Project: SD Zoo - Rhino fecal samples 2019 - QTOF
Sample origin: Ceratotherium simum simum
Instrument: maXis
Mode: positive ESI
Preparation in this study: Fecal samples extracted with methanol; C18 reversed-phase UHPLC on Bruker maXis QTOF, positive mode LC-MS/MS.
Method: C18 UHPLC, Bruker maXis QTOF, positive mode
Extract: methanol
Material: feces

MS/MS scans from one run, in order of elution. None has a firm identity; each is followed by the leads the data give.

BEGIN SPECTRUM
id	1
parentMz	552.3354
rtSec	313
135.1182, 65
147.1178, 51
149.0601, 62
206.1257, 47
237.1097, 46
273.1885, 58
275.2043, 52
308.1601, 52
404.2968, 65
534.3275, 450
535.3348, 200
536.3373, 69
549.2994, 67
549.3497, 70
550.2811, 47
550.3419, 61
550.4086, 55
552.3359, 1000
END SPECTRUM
Mass differences fit H2O to 534.3275. Tentative composition C33H46NO6+. This scan alone may not settle the call. Estimated probability 0.77.

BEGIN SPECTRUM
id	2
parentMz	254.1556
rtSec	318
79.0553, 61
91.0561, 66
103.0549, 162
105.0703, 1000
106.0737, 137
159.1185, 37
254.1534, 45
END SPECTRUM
Peaks explained: 105.0703 C8H9+, 103.0549 C8H7+. Tentative composition C17H20NO+. Estimated probability 0.63.

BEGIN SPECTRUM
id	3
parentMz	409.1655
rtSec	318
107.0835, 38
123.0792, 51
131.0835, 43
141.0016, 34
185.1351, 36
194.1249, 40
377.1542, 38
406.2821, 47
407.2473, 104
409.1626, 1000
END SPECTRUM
Tentative composition C22H26NaO6+. This scan alone may not settle the call.

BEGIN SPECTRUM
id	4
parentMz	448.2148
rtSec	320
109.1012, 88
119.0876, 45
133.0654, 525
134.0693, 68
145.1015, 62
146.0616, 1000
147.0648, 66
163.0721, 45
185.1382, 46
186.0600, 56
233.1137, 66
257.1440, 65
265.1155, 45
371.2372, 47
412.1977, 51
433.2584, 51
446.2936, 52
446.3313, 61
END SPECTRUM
Tentative composition C27H30NO5+. This scan alone may not settle the call. Estimated probability 0.70.

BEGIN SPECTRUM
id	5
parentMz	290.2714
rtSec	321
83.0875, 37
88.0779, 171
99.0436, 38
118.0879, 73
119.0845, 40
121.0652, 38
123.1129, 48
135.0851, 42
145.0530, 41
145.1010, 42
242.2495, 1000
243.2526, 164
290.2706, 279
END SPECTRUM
Tentative composition C16H36NO3+. This scan alone may not settle the call. Estimated probability 0.67.
Ranked candidates for C16H35NO3 [M+H]+: N,N-bis(2-hydroxyethyl)dodecan-1-amine oxide, CCCCCCCCCCCC[N+]([O-])(CCO)CCO (0.25); not listed (0.75)

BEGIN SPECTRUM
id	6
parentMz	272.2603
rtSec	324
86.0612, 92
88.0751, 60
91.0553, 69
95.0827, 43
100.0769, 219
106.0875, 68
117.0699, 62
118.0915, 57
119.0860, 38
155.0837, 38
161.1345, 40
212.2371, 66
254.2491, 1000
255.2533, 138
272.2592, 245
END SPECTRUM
Mass differences fit H2O to 254.2491. Main product ions: 254.2491 C16H32NO+, 100.0769 C5H10NO+, 86.0612 C4H8NO+. C16H34NO2+; most likely C16H33NO2 as [M+H]+. No structure assigned. Estimated probability 0.78.
Ranked candidates for C16H33NO2 [M+H]+: CCCCCCCCCCCCN1CCOC(O)C1 (in silico) (0.11); not listed (0.89)

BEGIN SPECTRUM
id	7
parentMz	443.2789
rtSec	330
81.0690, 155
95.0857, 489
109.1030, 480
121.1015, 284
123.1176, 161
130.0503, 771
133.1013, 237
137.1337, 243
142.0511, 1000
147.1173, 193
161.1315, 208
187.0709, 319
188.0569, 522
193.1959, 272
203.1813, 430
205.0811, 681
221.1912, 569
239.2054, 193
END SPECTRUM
Peaks explained: 142.0511 C6H8NO3+, 130.0503 C5H8NO3+. C22H39N2O7+; most likely C22H38N2O7 as [M+H]+. No structure assigned. Likely class: Carboxylic acids and derivatives. Estimated probability 0.88.

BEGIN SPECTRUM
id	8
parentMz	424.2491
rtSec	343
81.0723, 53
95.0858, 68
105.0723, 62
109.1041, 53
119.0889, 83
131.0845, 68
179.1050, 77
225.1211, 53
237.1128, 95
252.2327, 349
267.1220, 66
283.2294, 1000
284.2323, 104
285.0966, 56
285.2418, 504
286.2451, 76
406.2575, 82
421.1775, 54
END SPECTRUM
Mass differences fit C2H8NO4P to 283.2294. Tentatively the lipid LPE 14:1 (C19H38NO7P, [M+H]+). This scan alone may not settle the call. Estimated probability 0.63.

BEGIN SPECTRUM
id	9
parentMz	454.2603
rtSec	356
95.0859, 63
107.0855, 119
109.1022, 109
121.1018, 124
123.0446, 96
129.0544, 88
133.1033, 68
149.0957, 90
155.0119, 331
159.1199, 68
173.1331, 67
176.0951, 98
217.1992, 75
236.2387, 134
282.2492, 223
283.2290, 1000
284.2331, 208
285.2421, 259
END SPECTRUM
C20H41NO8P+; most likely C20H40NO8P as [M+H]+. No structure assigned. This scan alone may not settle the call. Estimated probability 0.71.

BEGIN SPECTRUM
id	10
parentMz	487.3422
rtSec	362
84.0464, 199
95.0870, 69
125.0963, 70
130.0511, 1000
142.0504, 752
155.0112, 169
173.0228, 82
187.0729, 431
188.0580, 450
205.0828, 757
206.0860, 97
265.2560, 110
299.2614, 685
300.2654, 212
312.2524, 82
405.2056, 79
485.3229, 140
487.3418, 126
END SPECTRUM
Tentative composition C25H47N2O7+. This scan alone may not settle the call. Estimated probability 0.64.

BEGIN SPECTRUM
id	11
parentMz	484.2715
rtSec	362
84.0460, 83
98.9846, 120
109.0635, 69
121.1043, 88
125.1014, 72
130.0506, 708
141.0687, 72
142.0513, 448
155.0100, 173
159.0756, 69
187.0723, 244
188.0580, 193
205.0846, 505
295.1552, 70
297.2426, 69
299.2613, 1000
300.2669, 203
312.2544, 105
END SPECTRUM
Tentatively the lipid LPS 15:0 (C21H42NO9P, [M+H]+). This scan alone may not settle the call. Estimated probability 0.55.

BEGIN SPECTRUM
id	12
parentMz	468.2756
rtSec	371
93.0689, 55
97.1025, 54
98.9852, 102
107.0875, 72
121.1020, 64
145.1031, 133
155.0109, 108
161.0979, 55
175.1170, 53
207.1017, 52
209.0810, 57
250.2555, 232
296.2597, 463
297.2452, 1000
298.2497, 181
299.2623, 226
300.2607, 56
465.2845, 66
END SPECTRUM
Main product ions: 299.2623 C18H35O3+, 297.2452 C18H33O3+, 296.2597 C18H34NO2+, 250.2555 C17H32N+, 155.0109 C3H8O5P+, 145.1031 C11H13+. Tentatively the lipid LPS O-15:1 (C21H42NO8P, [M+H]+). Estimated probability 0.76.

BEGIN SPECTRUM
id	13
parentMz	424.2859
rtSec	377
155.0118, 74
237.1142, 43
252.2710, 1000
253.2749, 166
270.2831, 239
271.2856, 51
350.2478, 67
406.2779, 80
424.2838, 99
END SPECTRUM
Fragment formulas: 350.2478 C17H37NO4P+, 270.2831 C17H36NO+, 252.2710 C17H34N+. C20H43NO6P+; most likely C20H42NO6P as [M+H]+. No structure assigned. Likely class: Glycerophospholipids. Estimated probability 0.87.

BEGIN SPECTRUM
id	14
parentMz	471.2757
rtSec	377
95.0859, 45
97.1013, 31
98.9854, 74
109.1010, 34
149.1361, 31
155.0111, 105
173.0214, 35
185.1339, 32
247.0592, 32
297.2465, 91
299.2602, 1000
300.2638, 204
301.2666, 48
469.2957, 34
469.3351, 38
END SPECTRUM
Fragment formulas: 299.2602 C18H35O3+, 297.2465 C18H33O3+, 155.0111 C3H8O5P+, 98.9854 H4O4P+, 95.0859 C7H11+. Tentatively the lipid LPG 15:0 (C21H43O9P, [M+H]+). Estimated probability 0.61.

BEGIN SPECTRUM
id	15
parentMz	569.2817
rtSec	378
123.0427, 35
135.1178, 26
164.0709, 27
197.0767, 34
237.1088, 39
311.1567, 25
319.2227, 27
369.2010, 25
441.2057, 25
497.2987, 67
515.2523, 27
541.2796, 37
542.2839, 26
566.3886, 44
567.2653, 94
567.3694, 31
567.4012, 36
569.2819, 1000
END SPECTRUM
Mass differences fit 3 H2O to 515.2523. Tentative composition C33H37N4O5+. This scan alone may not settle the call. Estimated probability 0.59.
Ranked candidates for C33H36N4O5 [M+H]+: C=CC1C2=Cc3[nH]c(c(CCC(=O)O)c3C)C=c3[nH]c(c(C)c3CCC(=O)O)=Cc3[nH]c(c(=CO)c3C)=CC(=C1C)N2 (0.15); C=Cc1c2[nH]c(c1C)C=C1NC(Cc3[nH]c(c(CCC(=O)O)c3C)C=c3[nH]c(c(C)c3CCC(=O)O)=C2)C(C)=C1C=O (0.06); CCC1(C)C(=O)c2cc3[nH]c(cc4nc(c5c6[nH]c(cc1n2)c(C)c6C(=O)C5)C(CCC(=O)OC)C4C)c(C)c3CO (0.03); C=Cc1c2[nH]c(c1C)C=c1[nH]c(c(CCC(=O)O)c1C)=Cc1[nH]c(c(C)c1CCC(=O)O)C=c1[nH]c(c(C)c1CO)=C2 (0.03); C=CC1=C(C)C2NC1=Cc1[nH]c(c(CCC(=O)O)c1C)C=c1[nH]c(c(C)c1CCC(=O)O)=Cc1[nH]c(c(C=C)c1C)O2 (0.03); not listed (0.70)

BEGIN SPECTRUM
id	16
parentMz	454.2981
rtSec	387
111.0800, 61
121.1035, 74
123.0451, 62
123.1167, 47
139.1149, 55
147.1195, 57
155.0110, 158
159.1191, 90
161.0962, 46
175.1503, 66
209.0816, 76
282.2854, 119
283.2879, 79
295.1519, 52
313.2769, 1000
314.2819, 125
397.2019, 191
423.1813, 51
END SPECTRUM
Tentative composition C28H40NO4+. This scan alone may not settle the call. Estimated probability 0.69.

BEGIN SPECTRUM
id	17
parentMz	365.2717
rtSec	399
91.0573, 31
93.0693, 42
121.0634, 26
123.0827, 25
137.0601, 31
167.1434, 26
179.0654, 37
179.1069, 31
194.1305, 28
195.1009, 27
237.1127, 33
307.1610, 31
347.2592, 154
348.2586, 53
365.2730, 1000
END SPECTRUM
Mass differences fit H2O to 347.2592. Tentative composition C22H37O4+. This scan alone may not settle the call. Estimated probability 0.70.

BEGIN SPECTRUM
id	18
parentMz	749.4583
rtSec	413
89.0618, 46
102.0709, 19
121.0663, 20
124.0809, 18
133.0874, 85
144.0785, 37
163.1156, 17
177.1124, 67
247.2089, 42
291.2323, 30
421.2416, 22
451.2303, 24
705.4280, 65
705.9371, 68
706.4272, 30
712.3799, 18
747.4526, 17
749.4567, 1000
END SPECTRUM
Tentative composition C34H69O17+. This scan alone may not settle the call. Estimated probability 0.73.
Ranked candidates for C34H70O18 [M+H-H2O]+: HO-PEG17-OH, OCCOCCOCCOCCOCCOCCOCCOCCOCCOCCOCCOCCOCCOCCOCCOCCOCCO (0.30); not listed (0.70)

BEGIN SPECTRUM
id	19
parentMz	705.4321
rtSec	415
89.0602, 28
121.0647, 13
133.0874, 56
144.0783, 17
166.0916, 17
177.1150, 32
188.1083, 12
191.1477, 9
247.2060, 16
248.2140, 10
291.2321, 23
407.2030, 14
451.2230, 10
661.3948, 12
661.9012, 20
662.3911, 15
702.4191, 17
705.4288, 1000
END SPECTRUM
Tentative composition C32H65O16+. This scan alone may not settle the call.

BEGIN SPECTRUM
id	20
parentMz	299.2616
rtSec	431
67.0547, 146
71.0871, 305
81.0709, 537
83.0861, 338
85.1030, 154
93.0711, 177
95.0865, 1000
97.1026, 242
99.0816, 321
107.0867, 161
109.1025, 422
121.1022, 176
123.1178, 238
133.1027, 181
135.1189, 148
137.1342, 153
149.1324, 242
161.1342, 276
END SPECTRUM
Fragments: 109.1025 C8H13+, 95.0865 C7H11+, 83.0861 C6H11+, 81.0709 C6H9+. C18H35O3+; most likely C18H34O3 as [M+H]+. No structure assigned. Estimated probability 0.83.

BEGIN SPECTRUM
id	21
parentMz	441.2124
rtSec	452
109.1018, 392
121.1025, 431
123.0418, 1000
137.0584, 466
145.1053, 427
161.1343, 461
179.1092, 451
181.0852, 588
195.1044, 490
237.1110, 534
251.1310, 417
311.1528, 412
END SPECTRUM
C20H34NaO9+; most likely C20H34O9 as [M+Na]+. No structure assigned. This scan alone may not settle the call. Estimated probability 0.72.

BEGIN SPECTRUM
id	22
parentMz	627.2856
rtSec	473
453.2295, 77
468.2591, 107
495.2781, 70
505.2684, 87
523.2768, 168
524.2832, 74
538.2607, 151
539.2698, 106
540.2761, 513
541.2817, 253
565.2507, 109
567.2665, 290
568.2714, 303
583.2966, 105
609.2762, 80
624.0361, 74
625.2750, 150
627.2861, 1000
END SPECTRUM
Mass differences fit H2O to 609.2762, CO2 to 583.2966, C2H4O2 to 567.2665. Tentative composition C35H39N4O7+. This scan alone may not settle the call. Estimated probability 0.71.
Ranked candidates for C35H38N4O7 [M+H]+: CCC1c2cc3[nH]c4c(c3C)C(=O)C(O)(C(=O)OC)c4c3nc(cc4[nH]c(cc(n2)C1C)c(C(C)=O)c4C)C(C)C3CCC(=O)O (0.25); not listed (0.75)

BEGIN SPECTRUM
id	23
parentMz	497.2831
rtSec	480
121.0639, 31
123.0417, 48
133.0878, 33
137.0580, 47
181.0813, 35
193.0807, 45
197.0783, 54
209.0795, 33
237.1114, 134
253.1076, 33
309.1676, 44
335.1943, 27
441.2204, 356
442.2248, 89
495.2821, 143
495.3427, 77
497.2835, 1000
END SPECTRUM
Mass differences fit C4H8 to 441.2204. Tentatively Cc1c(C)c(S(=O)(=O)NC(N)=NCCCC(N)C(=O)OC(C)(C)C)c(C)c2c1OC(C)(C)CC2 (C24H40N4O5S, [M+H]+). This scan alone may not settle the call. Estimated probability 0.52.
Ranked candidates for C24H40N4O5S [M+H]+: Cc1c(C)c(S(=O)(=O)NC(N)=NCCCC(N)C(=O)OC(C)(C)C)c(C)c2c1OC(C)(C)CC2 (0.52); not listed (0.48)

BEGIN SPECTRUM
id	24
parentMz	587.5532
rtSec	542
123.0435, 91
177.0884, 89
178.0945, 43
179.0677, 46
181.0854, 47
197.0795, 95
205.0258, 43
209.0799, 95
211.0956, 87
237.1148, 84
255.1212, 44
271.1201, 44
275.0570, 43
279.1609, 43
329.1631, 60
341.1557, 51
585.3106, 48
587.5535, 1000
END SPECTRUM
Tentative composition C36H72N2NaO2+. This ion alone may not settle the call.

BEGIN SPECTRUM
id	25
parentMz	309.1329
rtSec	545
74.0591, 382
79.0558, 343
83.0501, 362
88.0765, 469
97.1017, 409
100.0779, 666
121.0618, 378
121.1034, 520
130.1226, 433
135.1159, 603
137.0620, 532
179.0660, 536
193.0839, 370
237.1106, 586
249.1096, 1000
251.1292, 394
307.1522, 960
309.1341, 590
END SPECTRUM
Tentative composition C14H22NaO6+. This scan alone may not settle the call. Estimated probability 0.72.
